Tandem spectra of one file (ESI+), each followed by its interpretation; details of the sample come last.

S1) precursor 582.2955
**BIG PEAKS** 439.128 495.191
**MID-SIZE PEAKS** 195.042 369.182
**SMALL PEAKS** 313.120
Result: Ranked ion formulas (unconfirmed): C35H40N3O5+ (score 0.17, explains 100%). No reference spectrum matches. Eluted at 4.5 min.

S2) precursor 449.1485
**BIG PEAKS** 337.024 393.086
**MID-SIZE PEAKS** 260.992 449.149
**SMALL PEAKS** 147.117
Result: Neutral losses: C4H8 to 393.086. Ranked ion formulas (unconfirmed): C19H31O8P2+ (score 0.19, explains 92%); C24H27NaO5P+ (score 0.09, explains 92%). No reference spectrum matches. Eluted at 5.1 min.

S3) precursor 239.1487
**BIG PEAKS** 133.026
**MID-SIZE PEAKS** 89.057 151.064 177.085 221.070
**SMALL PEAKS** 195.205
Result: Ion formula C10H23O6+; adduct and structure open. A better scan would help confirm this. Some main peaks are unassigned, so the spectrum may be mixed. Eluted at 2.5 min.

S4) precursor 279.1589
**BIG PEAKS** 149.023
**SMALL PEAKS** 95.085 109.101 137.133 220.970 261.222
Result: Tentatively Dibutyl phthalate, CCCCOC(=O)c1ccccc1C(=O)OCCCC or a related isomer (C16H22O4, [M+H]+). Likely class: Benzene and substituted derivatives. Eluted at 4.8 min.
Peaks: 95.085 = C7H11+; 109.101 = C8H13+; 137.133 = C10H17+; 149.023 = C8H5O3+
Chance of each structure for C16H22O4 [M+H]+: Dibutyl phthalate, CCCCOC(=O)c1ccccc1C(=O)OCCCC: 0.50; Diisobutyl phthalate, CC(C)COC(=O)c1ccccc1C(=O)OCC(C)C: 0.07; MEHP, CCCCC(CC)COC(=O)c1ccccc1C(=O)O: 0.05; other: 0.38

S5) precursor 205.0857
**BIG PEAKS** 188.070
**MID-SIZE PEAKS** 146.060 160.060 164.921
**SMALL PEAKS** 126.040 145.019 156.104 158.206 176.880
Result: Ion formula probably C12H13O3+. May be an in-source fragment. Eluted at 2.5 min.

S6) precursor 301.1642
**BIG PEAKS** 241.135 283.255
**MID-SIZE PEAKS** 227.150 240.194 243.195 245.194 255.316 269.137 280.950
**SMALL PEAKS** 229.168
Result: Ion formula probably C15H25O6+. Another ion of the same compound would help confirm this. Some main peaks are unassigned, so the spectrum may be mixed. Eluted at 3.9 min.

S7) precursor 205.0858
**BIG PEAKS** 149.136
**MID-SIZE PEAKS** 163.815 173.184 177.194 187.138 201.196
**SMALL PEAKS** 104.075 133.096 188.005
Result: Ion formula probably C12H13O3+. A better scan would help confirm this. Some main peaks are unassigned, so the spectrum may be mixed. Eluted at 3.4 min.

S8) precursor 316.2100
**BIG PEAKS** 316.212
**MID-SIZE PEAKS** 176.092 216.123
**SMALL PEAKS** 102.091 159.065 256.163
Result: [M+H]+ of C16H29NO5; best candidate, uncertain: COC(=O)CCC(=O)OCCN1C(C)(C)CC(O)CC1(C)C. Eluted at 3.1 min.
Peaks: 102.091 = C5H12NO+; 159.065 = C7H11O4+; 176.092 = C7H14NO4+; 216.123 = C10H18NO4+; 316.212 = precursor
Chance of each structure for C16H29NO5 [M+H]+: COC(=O)CCC(=O)OCCN1C(C)(C)CC(O)CC1(C)C: 0.64; C=C(CC(=O)OC)OOCCN1C(C)(C)CC(O)CC1(C)C: 0.06; COC(=O)CCC(=O)OCCN1C(C)(C)CCC(O)C1(C)C: 0.03; other: 0.27

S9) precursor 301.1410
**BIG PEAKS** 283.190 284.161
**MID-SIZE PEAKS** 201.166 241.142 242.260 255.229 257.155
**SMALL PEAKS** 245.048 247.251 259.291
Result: Ion formula probably C16H22NaO4+. A better scan would help confirm this. Some main peaks are unassigned, so the spectrum may be mixed. Eluted at 2.9 min.

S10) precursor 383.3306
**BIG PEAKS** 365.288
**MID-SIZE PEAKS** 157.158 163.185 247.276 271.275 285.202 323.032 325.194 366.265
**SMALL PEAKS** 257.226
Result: Ion formula probably C27H43O+. A better scan would help confirm this. Some main peaks are unassigned, so the spectrum may be mixed. Eluted at 3.3 min.

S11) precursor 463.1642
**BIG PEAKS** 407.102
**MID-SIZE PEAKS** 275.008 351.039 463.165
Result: Neutral losses: C4H8 to 407.102. Ranked ion formulas (unconfirmed): C20H33O8P2+ (score 0.15, explains 100%). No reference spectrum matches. Eluted at 4.4 min.

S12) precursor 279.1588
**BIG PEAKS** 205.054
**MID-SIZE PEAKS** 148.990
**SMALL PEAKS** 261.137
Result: Ion formula C16H23O4+; adduct and structure open. A better scan would help confirm this. Some main peaks are unassigned, so the spectrum may be mixed. Eluted at 3.1 min.

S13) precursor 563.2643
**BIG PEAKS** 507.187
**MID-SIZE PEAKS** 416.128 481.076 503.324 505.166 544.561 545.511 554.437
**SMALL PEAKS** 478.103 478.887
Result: Ion formula probably C34H35N4O4+. A better scan would help confirm this. Some main peaks are unassigned, so the spectrum may be mixed. Eluted at 5.1 min.

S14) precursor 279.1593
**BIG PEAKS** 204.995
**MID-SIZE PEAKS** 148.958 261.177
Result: Ion formula probably C16H23O4+. A better scan would help confirm this. Some main peaks are unassigned, so the spectrum may be mixed. Eluted at 2.8 min.

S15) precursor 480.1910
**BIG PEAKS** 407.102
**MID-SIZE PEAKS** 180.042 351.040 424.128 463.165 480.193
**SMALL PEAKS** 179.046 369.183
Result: Neutral losses: NH3 to 463.165, C4H8 to 424.128. Ranked ion formulas (unconfirmed): C29H26N3O4+ (score 0.79, explains 75%); C24H31N3NaO4S+ (score 0.10, explains 80%). Assuming C29H26N3O4+: fragments: 463.165 C29H23N2O4+, 424.128 C25H18N3O4+, 407.102 C25H15N2O4+. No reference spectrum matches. Eluted at 4.5 min.

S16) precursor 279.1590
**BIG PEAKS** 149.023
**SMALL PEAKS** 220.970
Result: Likely formula C16H22O4 ([M+H]+, ion C16H23O4+). Likely class: Benzene and substituted derivatives. Eluted at 3.5 min.
Peaks: 149.023 = C8H5O3+
Chance of each structure for C16H22O4 [M+H]+: Dibutyl phthalate, CCCCOC(=O)c1ccccc1C(=O)OCCCC: 0.30; Diisobutyl phthalate, CC(C)COC(=O)c1ccccc1C(=O)OCC(C)C: 0.08; MEHP, CCCCC(CC)COC(=O)c1ccccc1C(=O)O: 0.05; Octyl hydrogen phthalate, CCCCCCCCOC(=O)c1ccccc1C(=O)O: 0.05; other: 0.52

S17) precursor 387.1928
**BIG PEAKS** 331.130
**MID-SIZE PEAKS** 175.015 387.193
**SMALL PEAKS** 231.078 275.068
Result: Neutral losses: C4H8 to 331.130. Ranked ion formulas (unconfirmed): C19H32O6P+ (score 0.22, explains 100%). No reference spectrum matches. Eluted at 4.6 min.

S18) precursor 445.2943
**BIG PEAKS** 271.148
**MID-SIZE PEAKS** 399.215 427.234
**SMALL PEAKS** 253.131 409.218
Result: Ion formula C27H41O5+; adduct and structure open. A better scan would help confirm this. Some main peaks are unassigned, so the spectrum may be mixed. Eluted at 3.8 min.

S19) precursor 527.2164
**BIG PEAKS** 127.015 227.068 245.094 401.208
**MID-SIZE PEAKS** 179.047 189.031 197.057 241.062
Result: Likely formula C22H40O10P2 ([M+H]+, ion C22H41O10P2+). Eluted at 4.3 min.
Peaks: 127.015 = C2H8O4P+; 179.047 = C6H12O4P+; 189.031 = C7H10O4P+; 197.057 = C6H14O5P+; 227.068 = C7H16O6P+; 241.062 = C11H14O4P+; 245.094 = C11H18O4P+; 401.208 = C20H34O6P+
Chance of each structure for C22H40O10P2 [M+H]+: COP(=O)(OC)OCC(CO)(CO)COP(=O)(OC)Oc1ccc(C(C)(C)C)cc1C(C)(C)C (in silico): 0.14; other: 0.86

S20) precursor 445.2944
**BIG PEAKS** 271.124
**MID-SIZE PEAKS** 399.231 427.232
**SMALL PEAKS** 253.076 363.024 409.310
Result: Ion formula C27H41O5+; adduct and structure open. A better scan would help confirm this. Some main peaks are unassigned, so the spectrum may be mixed. Eluted at 3.3 min.

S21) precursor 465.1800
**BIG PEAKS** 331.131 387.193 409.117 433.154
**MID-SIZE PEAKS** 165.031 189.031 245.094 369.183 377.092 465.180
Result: Neutral losses: CH4O to 433.154, C4H8 to 409.117. Ranked ion formulas (unconfirmed): C20H35O8P2+ (score 0.33, explains 97%). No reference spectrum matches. Eluted at 4.4 min.

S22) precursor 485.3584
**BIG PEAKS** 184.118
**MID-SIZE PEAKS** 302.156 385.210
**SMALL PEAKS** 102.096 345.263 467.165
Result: Ion formula probably C26H49N2O6+. A better scan would help confirm this. Some main peaks are unassigned, so the spectrum may be mixed. Eluted at 3.4 min.

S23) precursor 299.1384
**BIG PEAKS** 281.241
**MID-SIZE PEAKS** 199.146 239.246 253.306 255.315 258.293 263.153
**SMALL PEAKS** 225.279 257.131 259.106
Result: Ion formula probably C17H19N2O3+. A better scan would help confirm this. Some main peaks are unassigned, so the spectrum may be mixed. Eluted at 3.1 min.

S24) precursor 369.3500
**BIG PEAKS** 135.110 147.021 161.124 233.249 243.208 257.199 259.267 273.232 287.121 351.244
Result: Ion formula probably C27H45+. A better scan would help confirm this. Some main peaks are unassigned, so the spectrum may be mixed. Eluted at 3.5 min.

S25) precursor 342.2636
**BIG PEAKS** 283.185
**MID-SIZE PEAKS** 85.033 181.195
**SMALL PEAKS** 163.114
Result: Ion formula C19H36NO4+; adduct and structure open. A better scan would help confirm this. Some main peaks are unassigned, so the spectrum may be mixed. Eluted at 3.8 min.

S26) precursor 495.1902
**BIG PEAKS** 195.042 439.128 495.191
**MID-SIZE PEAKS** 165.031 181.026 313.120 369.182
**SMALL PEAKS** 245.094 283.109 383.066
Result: Neutral losses: C4H8 to 439.128. Ranked ion formulas (unconfirmed): C21H37O9P2+ (score 0.81, explains 100%). Top candidate: [M+H]+ of C21H36O9P2. Assuming C21H37O9P2+: fragments: 439.128 C17H29O9P2+, 383.066 C13H21O9P2+, 369.182 C19H30O5P+, 313.120 C15H22O5P+, 283.109 C14H20O4P+, 245.094 C11H18O4P+, 195.042 C6H12O5P+, 181.026 C5H10O5P+, 165.031 C5H10O4P+. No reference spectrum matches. Eluted at 4.7 min.

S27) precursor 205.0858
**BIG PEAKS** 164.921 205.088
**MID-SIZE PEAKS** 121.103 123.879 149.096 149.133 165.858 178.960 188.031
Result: Likely inorganic or metal-containing ion. A better scan would help confirm this. Eluted at 4.8 min.

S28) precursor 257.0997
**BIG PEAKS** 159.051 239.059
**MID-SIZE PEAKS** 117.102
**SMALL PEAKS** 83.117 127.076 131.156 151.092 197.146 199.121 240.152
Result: By mass alone: 127.076 C7H11O2+, 117.102 C5H13N2O+. No confident formula. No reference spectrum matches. Eluted at 2.7 min.

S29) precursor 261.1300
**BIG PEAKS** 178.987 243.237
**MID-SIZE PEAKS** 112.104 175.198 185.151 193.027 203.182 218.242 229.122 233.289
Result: Ion formula probably C10H22NaO6+. Another ion of the same compound would help confirm this. Some main peaks are unassigned, so the spectrum may be mixed. Eluted at 2.8 min.

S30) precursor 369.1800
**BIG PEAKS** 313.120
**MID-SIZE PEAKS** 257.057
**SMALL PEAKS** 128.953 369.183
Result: Ion formula probably C21H25N2O4+. A better scan would help confirm this. Eluted at 4.9 min.

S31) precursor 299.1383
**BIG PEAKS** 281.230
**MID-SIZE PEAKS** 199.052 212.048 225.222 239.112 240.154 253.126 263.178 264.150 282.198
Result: Ion formula probably C17H19N2O3+. A better scan would help confirm this. Some main peaks are unassigned, so the spectrum may be mixed. Eluted at 2.5 min.

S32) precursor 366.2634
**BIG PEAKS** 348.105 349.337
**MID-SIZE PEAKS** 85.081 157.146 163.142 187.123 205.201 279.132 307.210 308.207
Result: Ion formula probably C21H36NO4+. A better scan would help confirm this. Some main peaks are unassigned, so the spectrum may be mixed. Eluted at 3.7 min.

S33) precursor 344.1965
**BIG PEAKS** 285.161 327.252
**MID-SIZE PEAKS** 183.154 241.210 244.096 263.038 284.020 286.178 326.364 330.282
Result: Ion formula probably C19H26N3O3+. Some main peaks are unassigned, so the spectrum may be mixed. Eluted at 4.1 min.

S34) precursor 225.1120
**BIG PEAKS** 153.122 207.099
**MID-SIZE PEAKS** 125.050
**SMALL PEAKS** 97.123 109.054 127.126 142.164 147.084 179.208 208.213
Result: Ion formula C12H17O4+; adduct and structure open. A better scan would help confirm this. Some main peaks are unassigned, so the spectrum may be mixed. Eluted at 3.8 min.

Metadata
Species: Homo sapiens
Instrument: LTQ Velos ETD
Method: LC-MS/MS lipidomics, positive mode
Material: blood plasma
Clinical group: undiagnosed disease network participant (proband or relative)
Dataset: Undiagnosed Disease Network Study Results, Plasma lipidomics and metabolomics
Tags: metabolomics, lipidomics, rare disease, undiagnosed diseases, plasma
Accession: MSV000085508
